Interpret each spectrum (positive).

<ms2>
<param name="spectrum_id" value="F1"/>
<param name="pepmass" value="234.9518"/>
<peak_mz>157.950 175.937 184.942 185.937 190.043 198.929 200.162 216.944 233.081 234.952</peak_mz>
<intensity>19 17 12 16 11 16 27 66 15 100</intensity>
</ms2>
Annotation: Reads as inorganic or metal-containing ion. This scan alone may not settle the call. RT 4.2 min.

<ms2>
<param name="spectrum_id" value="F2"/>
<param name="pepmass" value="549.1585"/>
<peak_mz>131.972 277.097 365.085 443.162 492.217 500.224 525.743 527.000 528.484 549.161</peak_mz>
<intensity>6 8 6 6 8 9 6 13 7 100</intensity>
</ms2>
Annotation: Tentative composition C24H30NaO13+. Another ion of the same compound would help confirm this. RT 3.3 min.

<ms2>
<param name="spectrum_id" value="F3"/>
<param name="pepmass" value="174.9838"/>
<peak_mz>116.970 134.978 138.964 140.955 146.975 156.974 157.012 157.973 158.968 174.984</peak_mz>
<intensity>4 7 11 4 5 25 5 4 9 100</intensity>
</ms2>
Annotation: Reads as inorganic or metal-containing ion. This scan alone may not settle the call. RT 3.9 min.

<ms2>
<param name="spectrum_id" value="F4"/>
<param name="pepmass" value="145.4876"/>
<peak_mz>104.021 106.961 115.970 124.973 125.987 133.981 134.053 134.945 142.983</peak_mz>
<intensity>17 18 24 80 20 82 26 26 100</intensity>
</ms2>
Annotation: Reads as inorganic or metal-containing ion. RT 3.3 min.

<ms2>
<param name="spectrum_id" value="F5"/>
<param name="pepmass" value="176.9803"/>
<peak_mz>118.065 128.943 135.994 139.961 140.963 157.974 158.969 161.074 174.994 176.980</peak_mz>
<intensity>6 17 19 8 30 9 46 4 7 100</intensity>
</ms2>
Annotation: Tentative composition C6H2NaO5+. Another ion of the same compound would help confirm this. RT 4.1 min.

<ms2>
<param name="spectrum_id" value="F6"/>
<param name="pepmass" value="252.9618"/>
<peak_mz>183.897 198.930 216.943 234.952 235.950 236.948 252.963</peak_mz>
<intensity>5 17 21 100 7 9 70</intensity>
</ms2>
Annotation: Reads as inorganic or metal-containing ion. RT 3.8 min.

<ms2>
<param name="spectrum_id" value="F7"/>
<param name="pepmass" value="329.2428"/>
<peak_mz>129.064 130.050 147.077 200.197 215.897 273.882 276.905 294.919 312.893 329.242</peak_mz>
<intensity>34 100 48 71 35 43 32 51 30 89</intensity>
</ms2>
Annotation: Tentative composition C17H33N2O4+. Some main peaks are unassigned, so the spectrum may be mixed. RT 5.0 min.

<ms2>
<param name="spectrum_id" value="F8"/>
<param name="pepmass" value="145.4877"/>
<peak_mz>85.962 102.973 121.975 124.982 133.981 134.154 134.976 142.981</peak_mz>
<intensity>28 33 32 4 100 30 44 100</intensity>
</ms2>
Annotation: Reads as inorganic or metal-containing ion. RT 4.5 min.

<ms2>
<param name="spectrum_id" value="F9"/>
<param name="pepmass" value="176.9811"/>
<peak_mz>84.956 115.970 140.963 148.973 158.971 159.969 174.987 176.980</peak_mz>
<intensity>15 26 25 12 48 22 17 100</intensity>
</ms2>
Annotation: Reads as inorganic or metal-containing ion. RT 4.7 min.

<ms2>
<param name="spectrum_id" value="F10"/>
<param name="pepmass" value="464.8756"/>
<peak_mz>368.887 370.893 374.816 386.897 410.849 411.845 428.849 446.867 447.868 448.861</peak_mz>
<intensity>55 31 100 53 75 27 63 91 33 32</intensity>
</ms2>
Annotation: Neutral losses: H2O to 446.867. No confident formula. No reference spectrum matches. RT 4.0 min.

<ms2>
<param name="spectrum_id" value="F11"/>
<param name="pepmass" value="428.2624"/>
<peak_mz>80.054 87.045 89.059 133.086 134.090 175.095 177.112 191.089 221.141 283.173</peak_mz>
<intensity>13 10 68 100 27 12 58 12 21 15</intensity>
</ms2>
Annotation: No confident formula. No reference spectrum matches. RT 3.3 min.

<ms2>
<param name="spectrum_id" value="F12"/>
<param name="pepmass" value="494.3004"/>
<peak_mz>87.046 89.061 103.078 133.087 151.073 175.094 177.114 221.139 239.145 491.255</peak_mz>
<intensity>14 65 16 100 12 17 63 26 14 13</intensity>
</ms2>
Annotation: No confident formula. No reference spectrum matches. RT 3.5 min.

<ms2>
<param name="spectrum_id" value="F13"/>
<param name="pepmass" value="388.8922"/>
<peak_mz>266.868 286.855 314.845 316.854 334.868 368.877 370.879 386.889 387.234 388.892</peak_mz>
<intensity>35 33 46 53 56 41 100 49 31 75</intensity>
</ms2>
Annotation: Neutral losses: H2O to 370.879. No confident formula. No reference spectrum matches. RT 4.1 min.

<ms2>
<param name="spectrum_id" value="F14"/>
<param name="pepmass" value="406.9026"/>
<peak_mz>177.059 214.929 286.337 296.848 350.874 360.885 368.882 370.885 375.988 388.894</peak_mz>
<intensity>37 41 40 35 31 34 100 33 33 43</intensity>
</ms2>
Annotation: Neutral losses: H2O to 388.894, 2 H2O to 370.885. No confident formula. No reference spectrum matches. RT 4.3 min.

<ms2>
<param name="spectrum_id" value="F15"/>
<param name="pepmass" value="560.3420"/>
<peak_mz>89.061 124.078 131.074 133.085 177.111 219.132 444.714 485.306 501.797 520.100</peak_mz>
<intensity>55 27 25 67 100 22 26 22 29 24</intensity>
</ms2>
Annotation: Neutral losses: C2H5NO2 to 485.306. No confident formula. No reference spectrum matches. RT 3.6 min.

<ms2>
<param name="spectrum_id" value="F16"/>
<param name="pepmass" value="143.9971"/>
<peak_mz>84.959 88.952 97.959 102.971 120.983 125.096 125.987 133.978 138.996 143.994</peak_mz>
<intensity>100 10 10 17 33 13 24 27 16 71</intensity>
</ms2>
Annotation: Reads as inorganic or metal-containing ion. RT 4.0 min.

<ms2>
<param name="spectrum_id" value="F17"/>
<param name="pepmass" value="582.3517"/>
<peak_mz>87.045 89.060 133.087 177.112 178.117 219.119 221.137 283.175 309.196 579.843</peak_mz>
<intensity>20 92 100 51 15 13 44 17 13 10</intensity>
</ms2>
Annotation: No confident formula. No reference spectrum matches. RT 3.6 min.

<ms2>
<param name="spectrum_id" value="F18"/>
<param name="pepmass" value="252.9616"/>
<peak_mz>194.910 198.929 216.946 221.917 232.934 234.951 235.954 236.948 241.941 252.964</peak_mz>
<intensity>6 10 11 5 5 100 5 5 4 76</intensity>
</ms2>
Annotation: Reads as inorganic or metal-containing ion. RT 4.4 min.

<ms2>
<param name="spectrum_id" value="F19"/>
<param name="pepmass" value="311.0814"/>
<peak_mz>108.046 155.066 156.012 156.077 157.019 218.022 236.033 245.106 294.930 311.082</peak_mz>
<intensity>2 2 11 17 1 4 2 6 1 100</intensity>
<annotation>"" "" "C6H6NO2S+" "C6H10N3O2+" "" "" "" "C12H13N4O2+" "" "C12H15N4O4S+ (precursor)"</annotation>
</ms2>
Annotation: [M+H]+ of C12H14N4O4S, probably Sulfadimethoxine, COc1cc(NS(=O)(=O)c2ccc(N)cc2)nc(OC)n1. Likely class: Benzene and substituted derivatives. RT 3.4 min.
Candidates for C12H14N4O4S [M+H]+, with the chance of each: Sulfadimethoxine, COc1cc(NS(=O)(=O)c2ccc(N)cc2)nc(OC)n1, p=76%; sulphamoprine, COc1cc(OC)nc(NS(=O)(=O)c2ccc(N)cc2)n1, p=9%; Sulfadoxine, COc1ncnc(NS(=O)(=O)c2ccc(N)cc2)c1OC, p=5%; none of these, p=10%

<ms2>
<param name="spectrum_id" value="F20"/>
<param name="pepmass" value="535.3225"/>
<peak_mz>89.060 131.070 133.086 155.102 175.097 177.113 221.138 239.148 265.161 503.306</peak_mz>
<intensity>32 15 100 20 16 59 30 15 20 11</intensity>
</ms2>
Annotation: No confident formula. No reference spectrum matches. RT 3.9 min.

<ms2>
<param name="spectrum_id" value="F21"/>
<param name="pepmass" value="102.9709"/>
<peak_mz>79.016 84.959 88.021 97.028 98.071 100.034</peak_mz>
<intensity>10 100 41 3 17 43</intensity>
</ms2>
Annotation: Reads as inorganic or metal-containing ion. This scan alone may not settle the call. RT 4.3 min.

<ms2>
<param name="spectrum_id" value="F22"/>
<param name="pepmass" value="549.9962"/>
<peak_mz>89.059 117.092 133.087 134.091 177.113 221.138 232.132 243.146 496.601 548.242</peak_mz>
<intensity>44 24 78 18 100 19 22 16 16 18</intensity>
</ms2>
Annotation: No confident formula. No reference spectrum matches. RT 3.9 min.

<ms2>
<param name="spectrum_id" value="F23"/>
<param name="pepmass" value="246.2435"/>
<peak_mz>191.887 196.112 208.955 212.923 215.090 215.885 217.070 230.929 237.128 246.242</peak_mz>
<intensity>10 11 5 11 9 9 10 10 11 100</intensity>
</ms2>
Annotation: Tentative composition C14H32NO2+. This scan alone may not settle the call. RT 4.0 min.

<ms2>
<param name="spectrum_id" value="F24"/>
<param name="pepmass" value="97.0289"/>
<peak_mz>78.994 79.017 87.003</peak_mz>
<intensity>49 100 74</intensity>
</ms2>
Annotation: Ion C5H5O2+, likely [M+H]+ of C5H4O2; structure open. RT 3.9 min.

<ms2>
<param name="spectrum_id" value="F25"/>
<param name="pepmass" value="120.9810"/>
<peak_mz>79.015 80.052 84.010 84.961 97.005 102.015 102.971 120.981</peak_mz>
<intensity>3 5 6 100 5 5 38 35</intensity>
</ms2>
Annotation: Reads as inorganic or metal-containing ion. RT 3.9 min.

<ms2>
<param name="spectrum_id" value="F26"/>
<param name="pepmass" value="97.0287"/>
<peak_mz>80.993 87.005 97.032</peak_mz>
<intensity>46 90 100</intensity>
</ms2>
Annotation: Tentative composition C5H5O2+. This scan alone may not settle the call. RT 4.5 min.

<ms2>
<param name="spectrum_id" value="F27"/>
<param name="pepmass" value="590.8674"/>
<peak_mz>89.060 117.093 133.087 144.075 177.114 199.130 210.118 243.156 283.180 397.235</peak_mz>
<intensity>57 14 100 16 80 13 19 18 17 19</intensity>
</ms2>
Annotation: No confident formula. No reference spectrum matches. RT 3.6 min.

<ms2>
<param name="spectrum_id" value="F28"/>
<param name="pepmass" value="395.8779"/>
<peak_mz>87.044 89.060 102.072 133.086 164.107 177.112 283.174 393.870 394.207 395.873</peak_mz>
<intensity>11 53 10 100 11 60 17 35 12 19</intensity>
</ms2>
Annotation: No confident formula. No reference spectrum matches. RT 3.6 min.

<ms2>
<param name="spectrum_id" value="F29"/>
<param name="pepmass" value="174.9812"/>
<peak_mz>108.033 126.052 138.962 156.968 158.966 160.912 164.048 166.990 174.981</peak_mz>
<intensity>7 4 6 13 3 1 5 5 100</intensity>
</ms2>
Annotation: Reads as inorganic or metal-containing ion. This scan alone may not settle the call. RT 4.4 min.

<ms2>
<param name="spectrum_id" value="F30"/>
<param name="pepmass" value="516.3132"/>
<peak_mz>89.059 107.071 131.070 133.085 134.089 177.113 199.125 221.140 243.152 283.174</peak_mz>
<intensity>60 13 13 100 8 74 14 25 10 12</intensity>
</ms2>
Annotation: No confident formula. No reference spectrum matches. RT 3.5 min.

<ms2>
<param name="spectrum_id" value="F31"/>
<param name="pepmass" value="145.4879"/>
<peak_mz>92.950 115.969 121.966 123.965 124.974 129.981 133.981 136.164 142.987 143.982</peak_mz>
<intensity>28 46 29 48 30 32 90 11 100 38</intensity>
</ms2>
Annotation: Reads as inorganic or metal-containing ion. This scan alone may not settle the call. RT 4.1 min.

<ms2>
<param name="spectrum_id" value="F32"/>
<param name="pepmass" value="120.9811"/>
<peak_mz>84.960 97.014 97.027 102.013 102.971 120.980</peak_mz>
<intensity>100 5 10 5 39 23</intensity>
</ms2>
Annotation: Reads as inorganic or metal-containing ion. This scan alone may not settle the call. RT 4.8 min.

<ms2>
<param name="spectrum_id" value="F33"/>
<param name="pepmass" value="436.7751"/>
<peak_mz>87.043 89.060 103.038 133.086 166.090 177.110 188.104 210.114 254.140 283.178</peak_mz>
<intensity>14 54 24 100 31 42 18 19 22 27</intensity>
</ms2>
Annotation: No confident formula. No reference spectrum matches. RT 3.3 min.

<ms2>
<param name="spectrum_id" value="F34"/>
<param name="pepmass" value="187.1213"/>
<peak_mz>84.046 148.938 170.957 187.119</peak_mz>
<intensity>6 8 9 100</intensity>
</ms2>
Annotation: Tentative composition C10H16N2Na+. Another ion of the same compound would help confirm this. RT 4.3 min.

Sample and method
Organism or sample type: Homo sapiens
Mass spectrometer: maXis
Preparation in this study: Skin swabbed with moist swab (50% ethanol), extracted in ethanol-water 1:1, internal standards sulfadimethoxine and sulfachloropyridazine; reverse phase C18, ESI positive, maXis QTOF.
Sample: extract: ethanol-water 1:1; method: C18 reverse phase, ESI positive, maXis; clinical group: healthy; material: facial skin swab
Dataset: Shiseido skin samples
